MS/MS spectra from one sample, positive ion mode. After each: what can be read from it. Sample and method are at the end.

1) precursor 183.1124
168.174,3.27
165.102,6.30 [C9H13N2O+ loss of H2O]
155.056,23.79
141.102,11.69 [C7H13N2O+ loss of C2H2O]
129.137,4.34
126.029,4.15
124.075,69.68 [C7H10NO+ loss of C2H5NO]
123.091,100.00 [C7H11N2+ loss of C2H4O2]
120.094,2.74
100.075,31.05 [C5H10NO+ loss of C4H5NO]
98.060,9.28 [C5H8NO+ loss of C4H7NO]
70.921,3.39
54.082,3.98
54.078,11.43
54.075,10.35
54.071,6.24
54.067,8.50
54.064,9.31
54.060,5.87
54.055,2.56
54.053,3.17
54.048,2.36
Assignment: Likely formula C9H14N2O2 ([M+H]+, ion C9H15N2O2+). A better scan would help confirm this. Retention time: 1.7 min.

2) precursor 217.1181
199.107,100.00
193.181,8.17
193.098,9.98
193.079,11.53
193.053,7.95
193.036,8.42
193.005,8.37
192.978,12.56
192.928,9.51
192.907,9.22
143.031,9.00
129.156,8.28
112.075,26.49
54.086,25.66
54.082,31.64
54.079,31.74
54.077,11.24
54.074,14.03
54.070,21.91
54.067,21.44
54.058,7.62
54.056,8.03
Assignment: The ion is C9H17N2O4+. A better scan would help confirm this. Some main peaks are unassigned, so the spectrum may be mixed. Retention time: 1.8 min.

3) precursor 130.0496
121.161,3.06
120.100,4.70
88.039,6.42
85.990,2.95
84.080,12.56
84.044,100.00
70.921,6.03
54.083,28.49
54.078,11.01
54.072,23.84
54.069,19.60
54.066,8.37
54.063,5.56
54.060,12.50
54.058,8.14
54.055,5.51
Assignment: The ion is C5H8NO3+. A better scan would help confirm this. Some main peaks are unassigned, so the spectrum may be mixed. Retention time: 1.8 min.

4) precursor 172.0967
168.172,3.72
167.121,2.89
154.085,18.75 [C8H12NO2+ loss of H2O]
144.101,100.00 [C7H14NO2+ loss of CO]
143.022,6.43
130.086,5.55 [C6H12NO2+ loss of C2H2O]
129.168,3.92
129.153,4.03
126.091,20.42 [C7H12NO+ loss of CH2O2]
101.024,2.94
60.892,3.45
54.084,27.37
54.081,9.39
54.079,12.81
54.076,19.35
54.073,19.12
54.070,6.57
54.067,5.79
54.064,7.84
54.062,8.04
54.059,4.62
51.905,3.84
Assignment: Likely formula C8H13NO3 ([M+H]+, ion C8H14NO3+). Retention time: 1.8 min.

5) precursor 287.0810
270.235,5.80
262.771,7.06
193.149,5.33
193.071,8.34
193.038,4.62 [C3H15O5P2+ loss of C6H6O]
192.997,4.41
192.975,4.21
192.960,4.92
192.946,4.96
192.918,4.30
192.876,6.13
192.860,6.19
182.145,2.85
177.067,100.00 [C7H14O3P+]
172.952,5.53
142.936,3.20
129.162,6.47
129.119,6.24
129.077,3.05
120.107,5.10
94.900,4.71
71.988,3.34
Assignment: Tentative composition C9H21O6P2+. A better scan would help confirm this. Retention time: 2.0 min.
Structure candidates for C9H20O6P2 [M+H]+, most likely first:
  CCC1(COP(C)(=O)OC)COP(C)(=O)OC1: 0.24
  something else: 0.76

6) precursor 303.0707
281.039,3.09
279.755,3.15
270.218,5.03
262.768,8.09
193.249,3.54
193.214,3.39
193.172,6.48
193.097,6.56
193.070,4.82
193.050,5.45
193.031,6.48
192.998,4.00
192.974,8.41
192.958,4.33
192.943,5.35
192.921,4.24
168.173,4.21
143.005,4.04
129.173,6.21
129.148,4.57
127.038,100.00 [C6H7O3+]
120.094,3.07
Assignment: Tentative composition C12H15O9+. This ion alone may not settle the call. Retention time: 2.1 min.

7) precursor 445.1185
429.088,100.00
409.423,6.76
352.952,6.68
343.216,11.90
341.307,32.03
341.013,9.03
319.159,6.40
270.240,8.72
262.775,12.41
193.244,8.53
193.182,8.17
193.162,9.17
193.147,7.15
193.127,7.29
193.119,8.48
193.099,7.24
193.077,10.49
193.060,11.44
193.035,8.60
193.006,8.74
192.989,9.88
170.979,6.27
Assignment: Reads as siloxane background ion. A better scan would help confirm this. Retention time: 2.1 min.

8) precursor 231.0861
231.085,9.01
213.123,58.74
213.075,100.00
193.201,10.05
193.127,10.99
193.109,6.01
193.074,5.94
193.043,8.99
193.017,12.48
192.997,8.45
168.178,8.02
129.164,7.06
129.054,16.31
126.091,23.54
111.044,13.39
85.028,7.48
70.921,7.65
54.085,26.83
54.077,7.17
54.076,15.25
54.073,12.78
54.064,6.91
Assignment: Tentative composition C10H15O6+. Some main peaks are unassigned, so the spectrum may be mixed. Retention time: 2.1 min.

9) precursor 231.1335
213.123,100.00 [C10H17N2O3+ loss of H2O]
193.215,4.21
193.180,2.95
193.138,4.74
193.117,2.60
193.098,2.55
193.074,3.07
193.022,4.94
192.987,4.27
192.961,2.44
189.124,2.78
185.129,6.23 [C9H17N2O2+ loss of CH2O2]
143.013,2.57
126.091,46.31 [C7H12NO+]
84.080,2.89
70.921,2.33
54.085,9.03
54.081,6.31
54.078,2.71
54.076,2.75
54.074,3.44
54.071,2.44
Assignment: Likely formula C10H18N2O4 ([M+H]+, ion C10H19N2O4+). Class: Carboxylic acids and derivatives. A better scan would help confirm this. Retention time: 2.2 min.
Structure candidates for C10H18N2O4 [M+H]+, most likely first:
  N,N'-Diacetyl-lysine, CC(=O)NCCCCC(NC(C)=O)C(=O)O: 0.41
  something else: 0.59

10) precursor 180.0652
168.166,5.87
162.055,24.51 [C9H8NO2+ loss of H2O]
156.973,7.97
152.070,7.64 [C8H10NO2+ loss of CO]
143.026,15.54
120.003,4.74
105.033,100.00 [C7H5O+ loss of C2H5NO2]
70.921,6.41
54.084,16.58
54.081,8.59
54.079,5.02
54.076,8.37
54.073,6.37
54.070,4.46
51.900,6.87
Assignment: [M+H]+ of C9H9NO3; best candidate, uncertain: Hippuric acid, O=C(O)CNC(=O)c1ccccc1. Class: Benzene and substituted derivatives. A better scan would help confirm this. Retention time: 2.5 min.
Structure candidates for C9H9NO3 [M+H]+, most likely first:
  Hippuric acid, O=C(O)CNC(=O)c1ccccc1: 0.59
  something else: 0.41

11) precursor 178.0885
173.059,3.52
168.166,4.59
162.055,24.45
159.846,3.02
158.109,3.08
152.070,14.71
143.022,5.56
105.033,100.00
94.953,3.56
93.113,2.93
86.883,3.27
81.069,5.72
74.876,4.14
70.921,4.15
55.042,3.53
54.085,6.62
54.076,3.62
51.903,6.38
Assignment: No annotation. Retention time: 2.5 min.

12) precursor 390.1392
353.185,12.66
343.190,9.77
341.281,18.40
341.242,16.21
341.138,5.21
341.074,4.89
319.129,5.96
262.757,7.73
214.107,100.00 [C10H16NO4+]
196.096,7.93 [C10H14NO3+]
193.199,9.39
193.121,8.06
193.092,5.76
193.061,10.21
193.023,7.53
193.007,5.76
192.983,7.14
192.963,7.75
192.946,5.43
178.086,5.93 [C10H12NO2+]
173.062,11.29
143.026,7.18
Assignment: Tentative composition C16H24NO10+. Retention time: 2.6 min.

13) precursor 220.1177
202.107,100.00 [C9H16NO4+ loss of H2O]
193.185,2.62
193.109,2.94
193.049,2.74
193.010,2.55
192.972,2.04
184.096,31.59 [C9H14NO3+ loss of 2 H2O]
174.112,4.38 [C8H16NO3+ loss of CH2O2]
116.034,5.40 [C4H6NO3+]
90.055,35.79 [C3H8NO2+]
72.044,4.59 [C3H6NO+]
54.084,3.63
54.082,2.82
54.079,5.13
54.076,5.24
54.073,3.02
Assignment: [M+H]+ of C9H17NO5, probably pantothenic acid, CC(C)(CO)C(O)C(=O)NCCC(=O)O. Retention time: 2.6 min.
Structure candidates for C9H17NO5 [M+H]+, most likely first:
  pantothenic acid, CC(C)(CO)C(O)C(=O)NCCC(=O)O: 0.77
  CC(C)(CO)C(O)C(=O)OCCC(N)=O: 0.03
  something else: 0.20

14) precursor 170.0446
152.034,100.00 [C7H6NO3+ loss of H2O]
124.039,51.32 [C6H6NO2+ loss of CH2O2]
95.012,12.65 [C5H3O2+ loss of C2H5NO2]
54.082,2.77
Assignment: [M+H]+ of C7H7NO4, probably N-(2-furoyl)glycine, O=C(O)CNC(=O)c1ccco1. Class: Carboxylic acids and derivatives. Retention time: 2.7 min.
Structure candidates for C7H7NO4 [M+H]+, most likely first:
  N-(2-furoyl)glycine, O=C(O)CNC(=O)c1ccco1: 0.76
  something else: 0.24

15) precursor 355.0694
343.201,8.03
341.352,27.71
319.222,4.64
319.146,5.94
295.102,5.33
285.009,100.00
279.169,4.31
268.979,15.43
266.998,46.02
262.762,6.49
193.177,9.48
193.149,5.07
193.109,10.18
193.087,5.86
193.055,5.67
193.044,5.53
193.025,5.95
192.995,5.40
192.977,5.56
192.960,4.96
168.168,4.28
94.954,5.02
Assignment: Reads as siloxane background ion. A better scan would help confirm this. Retention time: 2.8 min.

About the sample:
Species: Homo sapiens
Mass spectrometer: LTQ Orbitrap
Treatment: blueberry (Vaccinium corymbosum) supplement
Material: urine
Time: 360 min
Method: positive ionization, DDA, LTQ Orbitrap
Data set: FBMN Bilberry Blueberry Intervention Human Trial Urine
